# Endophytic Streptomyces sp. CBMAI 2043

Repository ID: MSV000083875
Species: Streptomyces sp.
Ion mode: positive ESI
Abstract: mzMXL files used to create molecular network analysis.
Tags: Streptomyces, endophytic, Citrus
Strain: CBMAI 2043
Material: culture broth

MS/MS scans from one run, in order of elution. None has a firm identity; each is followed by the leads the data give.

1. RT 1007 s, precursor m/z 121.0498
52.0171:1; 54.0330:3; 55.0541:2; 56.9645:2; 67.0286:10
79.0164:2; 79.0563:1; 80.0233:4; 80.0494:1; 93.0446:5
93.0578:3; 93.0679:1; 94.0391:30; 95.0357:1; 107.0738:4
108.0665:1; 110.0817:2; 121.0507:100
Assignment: Best ion formula, uncertain: C5H5N4+. This spectrum alone may not be enough to confirm it.

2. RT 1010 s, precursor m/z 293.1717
57.0697:41 [C4H9+]; 71.0842:10; 81.0330:8 [C5H5O+]; 85.0643:4 [C5H9O+]; 97.0648:5 [C6H9O+ loss of C11H16O3]
101.0219:6; 107.0850:7 [C8H11+ loss of C9H14O4]; 111.0438:23 [C6H7O2+ loss of C11H18O2]; 139.0374:4; 153.0557:21 [C8H9O3+ loss of C9H16O]
165.0908:4 [C10H13O2+ loss of C7H12O2]; 167.0669:6; 175.1118:4 [C12H15O+ loss of C5H10O3]; 181.0491:36 [C9H9O4+ loss of C8H16]; 182.0544:6
191.1071:18 [C12H15O2+ loss of C5H10O2]; 192.1099:4; 193.1127:7; 195.1017:13 [C11H15O3+ loss of C6H10O]; 209.1187:47
210.1210:16; 214.9185:11; 219.1000:11; 223.0923:6; 237.1121:37 [C13H17O4+ loss of C4H8]
238.1178:8; 276.1959:8; 293.1756:100 [C17H25O4+ precursor]
Assignment: Ion formula C17H25O4+; adduct and structure open. A better scan would help confirm this. Confidence 0.91.

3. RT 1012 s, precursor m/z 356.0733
57.9686:1; 73.0290:1; 190.9619:1; 270.0009:1; 272.0533:1 [C12H11ClF2N2O+•]
312.0153:1 [C13H6ClF3N3O+ loss of C3H8]; 313.0227:2 [C13H7ClF3N3O+•]; 315.1550:1; 326.0297:2 [C14H8ClF3N3O+ loss of C2H6]; 340.0442:1
356.0778:100 [C16H14ClF3N3O+ precursor]
Assignment: Tentatively CCN1c2cc(C(F)(F)F)cc(Cl)c2N(C)C(=O)c2cccnc21 (C16H13ClF3N3O, [M+H]+). A better scan would help confirm this. Confidence 0.51.
Candidates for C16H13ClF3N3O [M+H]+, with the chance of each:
CCN1c2cc(C(F)(F)F)cc(Cl)c2N(C)C(=O)c2cccnc21 0.51
not listed 0.49
